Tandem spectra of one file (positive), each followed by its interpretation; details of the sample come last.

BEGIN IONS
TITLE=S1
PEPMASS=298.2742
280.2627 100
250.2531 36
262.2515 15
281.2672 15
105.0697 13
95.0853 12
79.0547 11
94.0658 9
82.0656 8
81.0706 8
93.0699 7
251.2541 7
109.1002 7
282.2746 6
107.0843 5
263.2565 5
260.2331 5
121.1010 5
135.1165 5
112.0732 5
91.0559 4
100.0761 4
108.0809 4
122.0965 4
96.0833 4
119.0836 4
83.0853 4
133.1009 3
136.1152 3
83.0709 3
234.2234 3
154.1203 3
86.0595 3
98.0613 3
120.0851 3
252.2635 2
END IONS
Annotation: Likely formula C18H35NO2 ([M+H]+, ion C18H36NO2+). Confidence 0.98. Retention 6.3 min.
Peaks: 79.0547 = C6H7+ | 81.0706 = C6H9+ | 82.0656 = C5H8N+ | 93.0699 = C7H9+ | 94.0658 = C6H8N+ | 95.0853 = C7H11+ | 100.0761 = C5H10NO+ (loss of C13H26O) | 105.0697 = C8H9+ (loss of C10H27NO2) | 107.0843 = C8H11+ (loss of C10H25NO2) | 108.0809 = C7H10N+ (loss of C11H26O2) | 109.1002 = C8H13+ (loss of C10H23NO2) | 121.1010 = C9H13+ (loss of C9H23NO2) | 122.0965 = C8H12N+ (loss of C10H24O2) | 135.1165 = C10H15+ (loss of C8H21NO2) | 250.2531 = C17H32N+ (loss of CH4O2) | 262.2515 = C18H32N+ (loss of 2 H2O) | 280.2627 = C18H34NO+ (loss of H2O)

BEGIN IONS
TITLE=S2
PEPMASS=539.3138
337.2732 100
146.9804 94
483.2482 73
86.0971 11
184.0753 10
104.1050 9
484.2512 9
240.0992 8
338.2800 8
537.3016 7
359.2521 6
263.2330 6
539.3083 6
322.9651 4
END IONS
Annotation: Ranked ion formulas (unconfirmed): C28H47N2O6S+ (86% of fragment height). Precursor loses C4H8 to 483.2482. By mass alone: 86.0971 C5H12N+. Retention 6.7 min.

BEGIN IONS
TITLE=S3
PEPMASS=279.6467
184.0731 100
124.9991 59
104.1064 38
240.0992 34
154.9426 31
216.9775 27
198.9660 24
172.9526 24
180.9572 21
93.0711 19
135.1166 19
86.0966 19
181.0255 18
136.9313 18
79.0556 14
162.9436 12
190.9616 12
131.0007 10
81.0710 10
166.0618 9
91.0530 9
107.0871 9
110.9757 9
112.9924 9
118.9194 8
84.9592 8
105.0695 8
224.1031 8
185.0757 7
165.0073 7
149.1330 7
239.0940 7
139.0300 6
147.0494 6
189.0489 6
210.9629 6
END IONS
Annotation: No confident match or formula. Retention 6.7 min.

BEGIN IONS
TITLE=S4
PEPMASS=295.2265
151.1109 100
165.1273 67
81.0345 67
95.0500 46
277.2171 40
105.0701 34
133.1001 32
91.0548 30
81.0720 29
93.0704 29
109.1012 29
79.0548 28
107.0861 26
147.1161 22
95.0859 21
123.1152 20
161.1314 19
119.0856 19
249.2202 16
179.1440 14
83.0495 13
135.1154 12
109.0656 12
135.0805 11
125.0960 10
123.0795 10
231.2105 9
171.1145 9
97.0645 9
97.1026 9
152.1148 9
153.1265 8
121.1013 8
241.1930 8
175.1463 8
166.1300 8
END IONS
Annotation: Probably FA 18:3;O, C18H30O3, as [M+H]+. Confidence 0.70. Retention 7.3 min.
Peaks: 79.0548 = C6H7+ | 81.0345 = C5H5O+ | 83.0495 = C5H7O+ | 91.0548 = C7H7+ | 93.0704 = C7H9+ | 95.0500 = C6H7O+ | 95.0859 = C7H11+ | 97.0645 = C6H9O+ (loss of C12H22O2) | 105.0701 = C8H9+ (loss of C10H22O3) | 107.0861 = C8H11+ (loss of C10H20O3) | 109.0656 = C7H9O+ (loss of C11H22O2) | 109.1012 = C8H13+ (loss of C10H18O3) | 119.0856 = C9H11+ (loss of C9H20O3) | 121.1013 = C9H13+ (loss of C9H18O3) | 123.0795 = C8H11O+ (loss of C10H20O2) | 125.0960 = C8H13O+ (loss of C10H18O2) | 133.1001 = C10H13+ (loss of C8H18O3) | 135.0805 = C9H11O+ (loss of C9H20O2) | 135.1154 = C10H15+ (loss of C8H16O3) | 147.1161 = C11H15+ (loss of C7H16O3) | 151.1109 = C10H15O+ (loss of C8H16O2) | 153.1265 = C10H17O+ (loss of C8H14O2) | 161.1314 = C12H17+ (loss of C6H14O3) | 165.1273 = C11H17O+ (loss of C7H14O2) | 175.1463 = C13H19+ (loss of C5H12O3) | 179.1440 = C12H19O+ (loss of C6H12O2) | 231.2105 = C17H27+ (loss of CH2O2 + H2O) | 241.1930 = C18H25+ (loss of 3 H2O) | 249.2202 = C17H29O+ (loss of CH2O2) | 277.2171 = C18H29O2+ (loss of H2O)

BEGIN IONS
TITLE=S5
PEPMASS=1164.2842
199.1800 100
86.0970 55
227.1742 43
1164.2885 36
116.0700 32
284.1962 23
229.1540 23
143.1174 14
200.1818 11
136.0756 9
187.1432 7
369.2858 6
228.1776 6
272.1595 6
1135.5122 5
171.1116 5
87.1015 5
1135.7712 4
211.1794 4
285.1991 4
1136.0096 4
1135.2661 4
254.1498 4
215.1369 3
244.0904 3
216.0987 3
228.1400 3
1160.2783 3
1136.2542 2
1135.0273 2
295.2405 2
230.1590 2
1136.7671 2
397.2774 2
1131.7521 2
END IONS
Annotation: By mass alone: 116.0700 C5H10NO2+, 86.0970 C5H12N+. Commonly read as 86.0970 (leucine or isoleucine immonium), though other structures fit. Retention 5.4 min.

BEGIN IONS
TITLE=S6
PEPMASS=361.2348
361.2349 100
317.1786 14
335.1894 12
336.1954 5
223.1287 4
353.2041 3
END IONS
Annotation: Best ion formula, uncertain: C20H34NaO4+. Retention 8.2 min.

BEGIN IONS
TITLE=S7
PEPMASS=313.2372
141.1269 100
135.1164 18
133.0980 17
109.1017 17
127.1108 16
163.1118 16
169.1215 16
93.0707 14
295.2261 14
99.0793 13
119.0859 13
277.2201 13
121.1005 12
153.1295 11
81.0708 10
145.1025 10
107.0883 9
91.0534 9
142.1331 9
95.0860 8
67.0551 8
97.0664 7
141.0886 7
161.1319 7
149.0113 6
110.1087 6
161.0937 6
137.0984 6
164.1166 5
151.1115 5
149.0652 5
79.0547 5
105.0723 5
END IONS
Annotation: Best ion formula, uncertain: C18H33O4+. This spectrum alone may not be enough to confirm it. Confidence 0.72. Retention 5.6 min.
Peaks: 67.0551 = C5H7+ | 79.0547 = C6H7+ | 81.0708 = C6H9+ | 91.0534 = C7H7+ | 93.0707 = C7H9+ | 95.0860 = C7H11+ | 99.0793 = C6H11O+ | 109.1017 = C8H13+ | 119.0859 = C9H11+ (loss of C9H22O4) | 121.1005 = C9H13+ (loss of C9H20O4) | 127.1108 = C8H15O+ (loss of C10H18O3) | 135.1164 = C10H15+ (loss of C8H18O4) | 141.1269 = C9H17O+ (loss of C9H16O3) | 151.1115 = C10H15O+ (loss of C8H18O3) | 161.1319 = C12H17+ (loss of C6H16O4) | 163.1118 = C11H15O+ (loss of C7H18O3) | 169.1215 = C10H17O2+ (loss of C8H16O2) | 295.2261 = C18H31O3+ (loss of H2O)

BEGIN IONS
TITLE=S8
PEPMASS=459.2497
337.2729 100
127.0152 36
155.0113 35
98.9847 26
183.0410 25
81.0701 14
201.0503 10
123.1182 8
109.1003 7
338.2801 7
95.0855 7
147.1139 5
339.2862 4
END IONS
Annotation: Ranked ion formulas (unconfirmed): C23H40O7P+ (90% of fragment height). By mass alone: 95.0855 C7H11+, 81.0701 C6H9+. Retention 7.5 min.

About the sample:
Source given for the study: food metagenome
Acquired on: maXis
Preparation in this study: Standard ethanol extraction of food; C18 reversed-phase UHPLC, Bruker maXis Impact QTOF, positive polarity LC-MS/MS.
Material: Tomatoes_raw
Extract: ethanol
Method: C18 UHPLC, positive mode, maXis Impact
Dataset: GFOP - Food - plate26 fruit/veg mixed
MassIVE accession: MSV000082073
